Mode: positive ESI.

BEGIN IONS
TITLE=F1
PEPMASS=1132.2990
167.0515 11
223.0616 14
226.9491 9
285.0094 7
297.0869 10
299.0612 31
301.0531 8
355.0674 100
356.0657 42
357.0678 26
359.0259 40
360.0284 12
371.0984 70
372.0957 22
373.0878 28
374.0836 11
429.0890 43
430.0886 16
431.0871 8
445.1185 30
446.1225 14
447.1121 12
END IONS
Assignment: Reads as siloxane background ion. Confidence 0.95. Eluted at 10.1 min.

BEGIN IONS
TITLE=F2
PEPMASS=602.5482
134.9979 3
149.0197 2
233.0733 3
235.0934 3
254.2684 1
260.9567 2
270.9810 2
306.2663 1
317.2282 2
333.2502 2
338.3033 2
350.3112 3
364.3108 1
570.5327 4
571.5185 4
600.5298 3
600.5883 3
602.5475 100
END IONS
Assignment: Ion formula probably C37H73NNaO3+. Another ion of the same compound would help confirm this. Eluted at 10.1 min.

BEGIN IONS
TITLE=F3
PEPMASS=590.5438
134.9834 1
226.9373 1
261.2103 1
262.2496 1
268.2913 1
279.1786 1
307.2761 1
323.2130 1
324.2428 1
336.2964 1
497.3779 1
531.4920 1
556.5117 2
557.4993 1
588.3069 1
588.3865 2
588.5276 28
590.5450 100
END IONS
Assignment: Reads as inorganic or metal-containing ion. This scan alone may not settle the call. Confidence 0.78. Eluted at 10.2 min.

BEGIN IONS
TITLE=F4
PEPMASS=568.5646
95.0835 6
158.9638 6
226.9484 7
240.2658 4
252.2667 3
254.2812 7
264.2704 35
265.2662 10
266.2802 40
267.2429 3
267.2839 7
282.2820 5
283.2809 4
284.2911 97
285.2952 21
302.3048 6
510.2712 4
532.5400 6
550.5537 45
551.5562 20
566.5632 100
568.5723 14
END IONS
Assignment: Ion formula C36H74NO3+; adduct and structure open. Eluted at 10.2 min.

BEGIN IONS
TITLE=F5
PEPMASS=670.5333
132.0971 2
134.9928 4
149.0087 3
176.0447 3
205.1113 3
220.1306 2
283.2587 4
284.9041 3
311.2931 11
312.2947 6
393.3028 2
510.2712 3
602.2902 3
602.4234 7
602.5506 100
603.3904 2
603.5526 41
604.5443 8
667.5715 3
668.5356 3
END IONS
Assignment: Reads as inorganic or metal-containing ion. This scan alone may not settle the call. Confidence 0.78. Eluted at 10.3 min.

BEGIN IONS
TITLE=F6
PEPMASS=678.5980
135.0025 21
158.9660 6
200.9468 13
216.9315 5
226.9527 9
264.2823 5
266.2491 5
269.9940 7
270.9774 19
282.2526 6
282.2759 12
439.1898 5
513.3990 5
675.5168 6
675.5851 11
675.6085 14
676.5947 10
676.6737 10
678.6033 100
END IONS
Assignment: Reads as inorganic or metal-containing ion. This scan alone may not settle the call. Confidence 0.78. Eluted at 10.5 min.

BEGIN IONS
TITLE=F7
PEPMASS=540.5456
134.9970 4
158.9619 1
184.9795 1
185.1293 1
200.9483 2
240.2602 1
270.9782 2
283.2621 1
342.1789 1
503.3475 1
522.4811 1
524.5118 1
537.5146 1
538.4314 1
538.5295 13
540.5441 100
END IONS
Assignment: Reads as inorganic or metal-containing ion. Confidence 0.80. Eluted at 10.7 min.

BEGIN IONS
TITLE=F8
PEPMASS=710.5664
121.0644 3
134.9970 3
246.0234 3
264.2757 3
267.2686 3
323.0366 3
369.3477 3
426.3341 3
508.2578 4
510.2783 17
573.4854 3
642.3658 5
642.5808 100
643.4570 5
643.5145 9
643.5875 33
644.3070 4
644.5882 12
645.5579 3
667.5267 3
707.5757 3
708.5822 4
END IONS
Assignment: Ion formula probably C43H77NNaO5+. Another ion of the same compound would help confirm this. Confidence 0.56. Eluted at 10.7 min.

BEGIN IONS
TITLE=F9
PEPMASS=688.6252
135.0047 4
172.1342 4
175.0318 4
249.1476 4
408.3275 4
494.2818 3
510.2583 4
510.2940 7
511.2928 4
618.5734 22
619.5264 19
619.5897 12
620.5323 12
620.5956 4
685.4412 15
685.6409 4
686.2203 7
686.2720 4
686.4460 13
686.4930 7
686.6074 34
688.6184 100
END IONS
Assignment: Ion formula probably C42H83NNaO4+. Another ion of the same compound would help confirm this. Eluted at 10.9 min.

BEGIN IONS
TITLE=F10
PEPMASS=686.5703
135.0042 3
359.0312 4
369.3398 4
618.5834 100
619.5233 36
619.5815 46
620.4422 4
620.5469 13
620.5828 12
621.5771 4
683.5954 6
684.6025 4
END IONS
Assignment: Reads as inorganic or metal-containing ion. Confidence 0.80. Eluted at 11.0 min.

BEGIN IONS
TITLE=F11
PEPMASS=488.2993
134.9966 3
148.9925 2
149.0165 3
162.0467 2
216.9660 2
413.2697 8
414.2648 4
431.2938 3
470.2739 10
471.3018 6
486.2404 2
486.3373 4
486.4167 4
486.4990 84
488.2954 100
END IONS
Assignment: Ion formula probably C26H43NNaO6+. This scan alone may not settle the call. Eluted at 11.1 min.

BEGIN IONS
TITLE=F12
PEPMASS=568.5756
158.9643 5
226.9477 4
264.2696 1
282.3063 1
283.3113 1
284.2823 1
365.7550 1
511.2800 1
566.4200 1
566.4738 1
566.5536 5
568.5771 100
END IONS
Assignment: Reads as inorganic or metal-containing ion. Confidence 0.80. Eluted at 11.1 min.

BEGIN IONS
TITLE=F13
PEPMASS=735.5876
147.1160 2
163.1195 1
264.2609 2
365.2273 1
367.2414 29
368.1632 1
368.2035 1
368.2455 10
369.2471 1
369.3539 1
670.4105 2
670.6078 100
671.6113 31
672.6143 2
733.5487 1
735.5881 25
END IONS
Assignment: Ion formula probably C46H80NaO5+. This scan alone may not settle the call. Eluted at 11.6 min.

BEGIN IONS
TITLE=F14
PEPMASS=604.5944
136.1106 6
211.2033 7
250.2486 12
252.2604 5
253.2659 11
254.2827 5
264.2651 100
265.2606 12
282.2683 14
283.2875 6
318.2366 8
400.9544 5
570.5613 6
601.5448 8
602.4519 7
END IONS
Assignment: Likely the lipid Cer 40:1;O2 (C40H79NO3, [M+H-H2O]+). Confidence 0.81. Eluted at 11.7 min.
Fragment ions: m/z 136.1106 C9H14N+ | m/z 211.2033 C14H27O+ | m/z 254.2827 C17H36N+ | m/z 264.2651 C18H34N+ | m/z 570.5613 C39H72NO+ (loss of CH6O)

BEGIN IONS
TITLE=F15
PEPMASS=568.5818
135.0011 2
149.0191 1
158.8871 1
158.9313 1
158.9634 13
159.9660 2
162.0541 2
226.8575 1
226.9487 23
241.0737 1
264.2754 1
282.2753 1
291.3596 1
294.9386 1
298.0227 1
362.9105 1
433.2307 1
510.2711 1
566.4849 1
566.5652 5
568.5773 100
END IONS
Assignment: Reads as inorganic or metal-containing ion. Confidence 0.80. Eluted at 11.8 min.

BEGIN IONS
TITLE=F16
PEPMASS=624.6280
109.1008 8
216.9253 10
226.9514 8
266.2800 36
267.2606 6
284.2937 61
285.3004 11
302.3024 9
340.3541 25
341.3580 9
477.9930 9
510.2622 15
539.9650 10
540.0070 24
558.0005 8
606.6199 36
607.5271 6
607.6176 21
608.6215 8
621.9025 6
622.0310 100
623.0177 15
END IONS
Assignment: Losses from the precursor: H2O to 606.6199. By mass alone: 109.1008 C8H13+. Eluted at 12.1 min.

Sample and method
Source given for the study: animalia
Instrument: maXis
Preparation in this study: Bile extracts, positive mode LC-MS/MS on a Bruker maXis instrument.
Method: positive mode LC-MS/MS, maXis
Material: bile
Dataset: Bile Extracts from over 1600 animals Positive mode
Keywords: Bile Acids, Animals, Bile Salts
